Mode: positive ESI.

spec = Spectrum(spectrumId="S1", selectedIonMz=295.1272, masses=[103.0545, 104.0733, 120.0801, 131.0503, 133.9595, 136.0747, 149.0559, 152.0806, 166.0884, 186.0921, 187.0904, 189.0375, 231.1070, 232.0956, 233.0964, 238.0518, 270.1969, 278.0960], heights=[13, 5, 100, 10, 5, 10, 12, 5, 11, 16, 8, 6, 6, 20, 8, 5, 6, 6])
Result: [M+H]+ of C14H18N2O5; best candidate, uncertain: Glutamylphenylalanine, NC(CCC(=O)NC(Cc1ccccc1)C(=O)O)C(=O)O. Retention 90 s.
Structure candidates for C14H18N2O5 [M+H]+, most likely first: Glutamylphenylalanine, NC(CCC(=O)NC(Cc1ccccc1)C(=O)O)C(=O)O, p=58% | other, p=42%
Fragment ions: 232.0956 C13H14NO3+ | 186.0921 C12H12NO+ | 149.0559 C4H9N2O4+ | 136.0747 C8H10NO+ | 120.0801 C8H10N+ | 103.0545 C8H7+

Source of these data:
Source: Mus musculus
Acquired on: maXis
Preparation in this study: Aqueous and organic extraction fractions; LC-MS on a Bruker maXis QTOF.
Extract: aqueous
Dataset: Mouse dataset
